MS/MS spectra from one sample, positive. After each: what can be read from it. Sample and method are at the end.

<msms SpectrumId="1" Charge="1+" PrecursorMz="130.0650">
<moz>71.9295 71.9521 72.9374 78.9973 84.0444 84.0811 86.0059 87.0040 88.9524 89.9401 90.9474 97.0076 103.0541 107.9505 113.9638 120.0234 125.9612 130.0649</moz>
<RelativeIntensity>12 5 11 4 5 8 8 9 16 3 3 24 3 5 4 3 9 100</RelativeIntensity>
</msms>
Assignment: Ion formula C9H8N+; adduct and structure open. This ion alone may not settle the call. Retention 3.8 min.

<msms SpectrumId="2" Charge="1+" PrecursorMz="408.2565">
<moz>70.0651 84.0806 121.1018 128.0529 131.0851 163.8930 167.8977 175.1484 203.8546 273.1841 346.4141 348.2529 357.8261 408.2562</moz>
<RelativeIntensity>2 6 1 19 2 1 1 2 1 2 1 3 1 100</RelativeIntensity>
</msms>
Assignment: Formula candidates: C23H38NO3S+ (67% of fragment height). Top candidate: [M+H]+ of C23H37NO3S. Under C23H38NO3S+: assigned ions: 348.2529 C21H34NO3+, 273.1841 C18H25O2+, 175.1484 C13H19+, 131.0851 C10H11+, 128.0529 C6H10NS+, 121.1018 C9H13+, 84.0806 C5H10N+, 70.0651 C4H8N+. Retention 3.8 min.

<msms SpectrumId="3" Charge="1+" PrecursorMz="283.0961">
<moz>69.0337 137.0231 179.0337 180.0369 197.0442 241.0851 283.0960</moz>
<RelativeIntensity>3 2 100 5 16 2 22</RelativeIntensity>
<ion>"" "" "C9H7O4+" "" "" "" "precursor"</ion>
</msms>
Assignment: Ion C17H15O4+, likely [M+H]+ of C17H14O4; structure open. Estimated probability 0.88. Retention 3.8 min.

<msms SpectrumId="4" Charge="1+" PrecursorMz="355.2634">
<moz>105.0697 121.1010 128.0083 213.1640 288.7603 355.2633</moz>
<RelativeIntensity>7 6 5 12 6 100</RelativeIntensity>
<ion>"C8H9+" "C9H13+" "" "C16H21+" "" "precursor"</ion>
</msms>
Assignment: Best ion formula, uncertain: C24H35O2+. Estimated probability 0.78. Retention 3.8 min.
Candidates for C24H36O3 [M+H-H2O]+, with the chance of each: Anagestone acetate, CC(=O)OC1(C(C)=O)CCC2C3CC(C)C4=CCCCC4(C)C3CCC21C, p=0.24; something else, p=0.76

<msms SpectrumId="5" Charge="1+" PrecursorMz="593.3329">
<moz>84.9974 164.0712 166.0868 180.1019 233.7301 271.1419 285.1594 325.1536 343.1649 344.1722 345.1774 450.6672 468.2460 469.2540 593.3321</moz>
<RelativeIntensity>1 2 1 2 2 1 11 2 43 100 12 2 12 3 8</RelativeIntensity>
<ion>"" "" "" "" "" "" "C17H21N2O2+" "" "C19H23N2O4+" "C19H24N2O4+•" "" "" "" "" "precursor"</ion>
</msms>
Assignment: Ion C33H45N4O6+, likely [M+H]+ of C33H44N4O6; structure open. Class: Tetrapyrroles and derivatives. Estimated probability 0.74. Retention 3.8 min.
Candidates for C33H44N4O6 [M+H]+, with the chance of each: CCC1=C(C)C(Cc2[nH]c(C=C3N=C(CC4NC(=O)C(C)C4CC)C(C)=C3CCC(=O)O)c(CCC(=O)O)c2C)NC1=O (in silico), p=0.16; something else, p=0.84

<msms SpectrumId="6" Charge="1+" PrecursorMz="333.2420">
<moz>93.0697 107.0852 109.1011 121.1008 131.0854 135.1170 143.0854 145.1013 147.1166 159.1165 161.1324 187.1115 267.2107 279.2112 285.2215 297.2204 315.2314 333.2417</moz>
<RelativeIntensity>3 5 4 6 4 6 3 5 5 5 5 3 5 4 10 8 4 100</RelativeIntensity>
<ion>"C7H9+" "C8H11+" "C8H13+" "C9H13+" "C10H11+" "C10H15+" "C11H11+" "C11H13+" "C11H15+" "C12H15+" "C12H17+" "C13H15O+" "C20H27+ loss of CH6O3" "C21H27+ loss of 3 H2O" "C20H29O+ loss of CH4O2" "C21H29O+ loss of 2 H2O" "C21H31O2+ loss of H2O" "precursor"</ion>
</msms>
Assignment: Tentatively Alfaxalone, CC(=O)C1CCC2C3CCC4CC(O)CCC4(C)C3C(=O)CC12C or a related isomer (C21H32O3, [M+H]+). Class: Steroids and steroid derivatives. Estimated probability 0.63. Retention 3.8 min.
Candidates for C21H32O3 [M+H]+, with the chance of each: Alfaxalone, CC(=O)C1CCC2C3CCC4CC(O)CCC4(C)C3C(=O)CC12C, p=0.47; CC(=O)C1CCC2C3CCC4CC(O)CCC4(C)C3C3OC3C12C, p=0.06; something else, p=0.47

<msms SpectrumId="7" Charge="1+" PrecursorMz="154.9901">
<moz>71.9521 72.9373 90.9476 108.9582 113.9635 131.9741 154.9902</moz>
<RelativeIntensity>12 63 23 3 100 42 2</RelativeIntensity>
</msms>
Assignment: Likely inorganic or metal-containing ion. Estimated probability 0.80. Retention 3.8 min.

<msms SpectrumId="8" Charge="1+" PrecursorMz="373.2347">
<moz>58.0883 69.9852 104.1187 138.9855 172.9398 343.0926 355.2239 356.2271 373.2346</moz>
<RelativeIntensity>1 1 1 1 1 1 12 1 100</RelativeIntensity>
<ion>"" "" "" "" "" "" "C21H32NaO3+ loss of H2O" "" "precursor"</ion>
</msms>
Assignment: Best ion formula, uncertain: C21H34NaO4+. Estimated probability 0.87. Retention 3.9 min.
Candidates for C21H34O4 [M+Na]+, with the chance of each: 5-trans U-46619, CCCCCC(O)C=CC1C2CC(CO2)C1CC=CCCCC(=O)O, p=0.16; something else, p=0.84

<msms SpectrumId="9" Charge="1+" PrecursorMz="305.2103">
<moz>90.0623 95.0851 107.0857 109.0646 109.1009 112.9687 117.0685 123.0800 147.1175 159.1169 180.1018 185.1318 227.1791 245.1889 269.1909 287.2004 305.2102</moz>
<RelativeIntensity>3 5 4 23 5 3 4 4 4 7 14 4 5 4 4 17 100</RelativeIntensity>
<ion>"" "C7H11+" "C8H11+" "C7H9O+" "C8H13+" "" "" "C8H11O+" "C11H15+" "C12H15+" "" "C14H17+" "C17H23+ loss of C2H6O3" "C17H25O+ loss of C2H4O2" "C19H25O+ loss of 2 H2O" "C19H27O2+ loss of H2O" "precursor"</ion>
</msms>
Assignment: Ion C19H29O3+, likely [M+H]+ of C19H28O3; structure open. Estimated probability 0.79. Retention 3.9 min.
Candidates for C19H28O3 [M+H]+, with the chance of each: CC12CCC(=O)C=C1CCC1C2CCC2(C)C1CCC2(O)O, p=0.07; CC1=CC(=O)CC2C1(C)CCC1CC(CC(=O)O)CCC12C, p=0.05; CC12CCC3C(CCC4=CC(=O)CCC43C)C1C(O)(O)CC2, p=0.03; something else, p=0.85

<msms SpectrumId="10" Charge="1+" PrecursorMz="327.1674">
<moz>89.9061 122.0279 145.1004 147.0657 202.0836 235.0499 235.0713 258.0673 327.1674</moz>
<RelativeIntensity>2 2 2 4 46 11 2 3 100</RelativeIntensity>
<ion>"" "" "" "" "C10H13NNaO2+" "" "" "" "precursor"</ion>
</msms>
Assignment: Ion C17H24N2NaO3+, likely [M+Na]+ of C17H24N2O3; structure open. A better scan would help confirm this. Estimated probability 0.75. Retention 3.9 min.

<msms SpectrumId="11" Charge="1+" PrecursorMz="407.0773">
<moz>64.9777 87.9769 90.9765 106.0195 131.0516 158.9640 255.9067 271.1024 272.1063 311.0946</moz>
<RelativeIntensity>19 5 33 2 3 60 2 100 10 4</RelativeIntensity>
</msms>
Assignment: Likely inorganic or metal-containing ion. Estimated probability 0.80. Retention 4.0 min.

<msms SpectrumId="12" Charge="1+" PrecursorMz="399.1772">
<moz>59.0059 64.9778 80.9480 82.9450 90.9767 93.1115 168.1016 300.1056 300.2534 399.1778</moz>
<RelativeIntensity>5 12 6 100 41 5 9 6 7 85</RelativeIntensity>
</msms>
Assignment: Best ion formula, uncertain: C21H28NaO6+. A better scan would help confirm this. Much of the strong signal is not assigned to this ion. Retention 4.0 min.

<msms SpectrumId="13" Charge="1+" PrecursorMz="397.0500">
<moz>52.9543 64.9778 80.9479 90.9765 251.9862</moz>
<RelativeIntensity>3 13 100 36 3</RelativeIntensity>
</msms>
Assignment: Likely inorganic or metal-containing ion. Estimated probability 0.80. Retention 4.0 min.

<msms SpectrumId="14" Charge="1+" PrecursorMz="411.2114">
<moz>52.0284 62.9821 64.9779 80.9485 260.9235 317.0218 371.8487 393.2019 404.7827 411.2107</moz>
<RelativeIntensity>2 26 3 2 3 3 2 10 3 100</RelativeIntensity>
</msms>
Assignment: Best ion formula, uncertain: C24H31N2O2S+. A better scan would help confirm this. Retention 4.0 min.

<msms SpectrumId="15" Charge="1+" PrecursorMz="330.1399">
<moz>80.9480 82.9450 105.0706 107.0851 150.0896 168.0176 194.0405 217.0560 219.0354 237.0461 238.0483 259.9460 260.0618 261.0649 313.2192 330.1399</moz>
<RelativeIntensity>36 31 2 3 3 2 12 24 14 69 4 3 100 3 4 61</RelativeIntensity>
<ion>"" "" "" "" "" "" "C4H8N3O6+" "C6H9N4O5+" "C5H7N4O6+" "" "" "" "C7H10N5O6+ loss of C5H10" "" "" "precursor"</ion>
</msms>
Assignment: Ion C12H20N5O6+, likely [2M+NH4]+ of C6H8N2O3; structure open. Class: Diazines. This ion alone may not settle the call. Estimated probability 0.88. Retention 4.0 min.

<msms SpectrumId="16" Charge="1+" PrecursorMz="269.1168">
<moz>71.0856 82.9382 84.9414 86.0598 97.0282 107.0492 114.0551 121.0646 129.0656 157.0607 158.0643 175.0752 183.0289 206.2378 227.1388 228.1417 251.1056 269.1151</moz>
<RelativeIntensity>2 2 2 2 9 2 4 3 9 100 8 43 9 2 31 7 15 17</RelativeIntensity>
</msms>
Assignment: Ion formula C17H17O3+; adduct and structure open. A better scan would help confirm this. Much of the strong signal is not assigned to this ion. Retention 4.1 min.

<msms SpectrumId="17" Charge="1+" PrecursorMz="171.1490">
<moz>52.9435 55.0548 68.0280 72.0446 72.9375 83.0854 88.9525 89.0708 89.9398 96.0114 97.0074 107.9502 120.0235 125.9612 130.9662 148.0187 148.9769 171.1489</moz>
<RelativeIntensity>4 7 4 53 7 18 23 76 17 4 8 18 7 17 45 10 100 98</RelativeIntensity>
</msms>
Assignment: Best ion formula, uncertain: C9H19N2O+. Retention 4.1 min.

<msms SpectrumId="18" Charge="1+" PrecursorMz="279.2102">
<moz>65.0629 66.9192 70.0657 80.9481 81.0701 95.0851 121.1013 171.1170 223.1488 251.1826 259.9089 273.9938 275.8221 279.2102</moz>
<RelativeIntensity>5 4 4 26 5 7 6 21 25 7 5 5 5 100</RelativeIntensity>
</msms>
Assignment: Precursor loses C4H8 to 223.1488. Small ions: 171.1170 C13H15+, 121.1013 C9H13+, 95.0851 C7H11+, 81.0701 C6H9+, 70.0657 C4H8N+. Retention 4.2 min.

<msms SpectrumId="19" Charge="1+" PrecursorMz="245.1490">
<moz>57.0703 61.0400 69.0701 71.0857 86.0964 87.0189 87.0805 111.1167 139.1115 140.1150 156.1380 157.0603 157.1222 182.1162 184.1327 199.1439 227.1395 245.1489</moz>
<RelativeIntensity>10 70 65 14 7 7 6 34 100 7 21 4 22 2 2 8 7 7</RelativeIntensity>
<ion>"C4H9+" "" "C5H9+" "C5H11+" "C5H12N+" "C2H3N2O2+" "C5H11O+" "C8H15+" "C9H15O+" "" "C9H18NO+ loss of C2H3NO3" "C6H9N2O3+ loss of C5H12O" "C9H17O2+ loss of C2H4N2O2" "" "" "C10H19N2O2+ loss of CH2O2" "C11H19N2O3+ loss of H2O" "precursor"</ion>
</msms>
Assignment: [M+H]+ of C11H20N2O4; best candidate, uncertain: 2-(carbamoylcarbamoyl)-2-ethyl-3-methylhexanoic acid, CCCC(C)C(CC)(C(=O)O)C(=O)NC(N)=O. Class: Carboxylic acids and derivatives. Estimated probability 0.67. Retention 4.2 min.
Candidates for C11H20N2O4 [M+H]+, with the chance of each: 2-(carbamoylcarbamoyl)-2-ethyl-3-methylhexanoic acid, CCCC(C)C(CC)(C(=O)O)C(=O)NC(N)=O, p=0.67; something else, p=0.33

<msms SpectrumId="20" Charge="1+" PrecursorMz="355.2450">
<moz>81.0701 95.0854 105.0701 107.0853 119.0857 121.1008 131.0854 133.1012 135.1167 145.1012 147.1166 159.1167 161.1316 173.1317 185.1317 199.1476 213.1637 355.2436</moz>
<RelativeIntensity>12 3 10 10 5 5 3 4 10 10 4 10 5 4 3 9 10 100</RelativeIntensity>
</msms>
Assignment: Formula candidates: C18H36NaO5+ (92% of fragment height). Small ions: 173.1317 C13H17+, 159.1167 C12H15+, 147.1166 C11H15+, 145.1012 C11H13+, 135.1167 C10H15+, 133.1012 C10H13+, 131.0854 C10H11+, 121.1008 C9H13+, 119.0857 C9H11+, 107.0853 C8H11+, 105.0701 C8H9+, 95.0854 C7H11+, 81.0701 C6H9+. Retention 4.4 min.

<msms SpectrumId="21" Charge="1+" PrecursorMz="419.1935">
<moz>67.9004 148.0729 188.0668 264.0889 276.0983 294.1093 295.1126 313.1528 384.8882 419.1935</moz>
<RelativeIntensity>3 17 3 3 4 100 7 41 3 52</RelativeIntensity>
<ion>"" "C7H11NNaO+" "" "" "" "C16H17NNaO3+" "" "C16H22N2NaO3+" "" "precursor"</ion>
</msms>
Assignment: Ion C23H28N2NaO4+, likely [M+Na]+ of C23H28N2O4; structure open. Estimated probability 0.80. Retention 4.4 min.

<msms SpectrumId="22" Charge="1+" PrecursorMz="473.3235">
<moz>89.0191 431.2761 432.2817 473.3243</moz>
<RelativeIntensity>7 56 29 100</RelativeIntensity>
<ion>"" "C24H40NaO5+ loss of C3H6" "" "precursor"</ion>
</msms>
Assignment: Ion C27H46NaO5+, likely [M+Na]+ of C27H46O5; structure open. Estimated probability 0.74. Retention 4.5 min.
Candidates for C27H46O5 [M+Na]+, with the chance of each: CC(C)OC(=O)CCC(C)C1CCC2C3C(O)CC4CC(O)CCC4(C)C3CC(O)C12C, p=0.33; CCCCCCCC1(CCC2CCC(O)C2CC=CCCCC(=O)OC(C)C)OC=CO1 (in silico), p=0.03; something else, p=0.64

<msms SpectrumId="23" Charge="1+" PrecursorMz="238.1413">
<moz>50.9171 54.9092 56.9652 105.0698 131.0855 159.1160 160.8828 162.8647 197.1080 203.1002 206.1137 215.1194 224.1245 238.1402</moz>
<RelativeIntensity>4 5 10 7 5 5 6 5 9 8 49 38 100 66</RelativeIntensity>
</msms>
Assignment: Unknown. Retention 4.5 min.

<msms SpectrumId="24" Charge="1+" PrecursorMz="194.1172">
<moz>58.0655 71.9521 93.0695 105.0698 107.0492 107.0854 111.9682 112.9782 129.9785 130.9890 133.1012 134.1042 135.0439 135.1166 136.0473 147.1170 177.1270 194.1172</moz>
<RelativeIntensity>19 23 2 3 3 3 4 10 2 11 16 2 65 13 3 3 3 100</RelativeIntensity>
<ion>"C3H8N+" "" "" "C8H9+ loss of C3H7NO2" "" "C8H11+ loss of C3H5NO2" "" "" "" "" "C10H13+ loss of CH3NO2" "" "C8H7O2+ loss of C3H9N" "C10H15+ loss of CHNO2" "" "" "" "precursor"</ion>
</msms>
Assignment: Ion C11H16NO2+, likely [M]+ of C11H16NO2; structure open. Estimated probability 0.79. Retention 4.5 min.
Candidates for C11H16NO2 [M]+, with the chance of each: (4-carboxyphenyl)methyl-trimethylazanium, C[N+](C)(C)Cc1ccc(C(=O)O)cc1, p=0.48; (3-carboxyphenyl)methyl-trimethylazanium, C[N+](C)(C)Cc1cccc(C(=O)O)c1, p=0.03; something else, p=0.49

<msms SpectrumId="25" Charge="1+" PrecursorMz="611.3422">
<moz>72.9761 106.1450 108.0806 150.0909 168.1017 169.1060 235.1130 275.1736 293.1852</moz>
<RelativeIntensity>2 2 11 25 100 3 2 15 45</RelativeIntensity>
<ion>"" "" "C7H10N+" "C9H12NO+" "C9H14NO2+" "" "" "" "C16H25N2O3+"</ion>
</msms>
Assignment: Best ion formula, uncertain: C33H47N4O7+. Class: Tetrapyrroles and derivatives. A better scan would help confirm this. Estimated probability 0.82. Retention 4.5 min.

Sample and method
Organism or sample type: Rattus
MS platform: Q Exactive
Study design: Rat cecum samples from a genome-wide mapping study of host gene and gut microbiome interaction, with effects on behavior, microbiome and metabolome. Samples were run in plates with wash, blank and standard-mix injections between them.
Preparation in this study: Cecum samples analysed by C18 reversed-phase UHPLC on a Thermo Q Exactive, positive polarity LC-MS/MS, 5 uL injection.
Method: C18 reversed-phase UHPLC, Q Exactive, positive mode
Material: cecum
Study: SEED - Rat Cecum
Tags: SEED, CMI, rat, cecum
MassIVE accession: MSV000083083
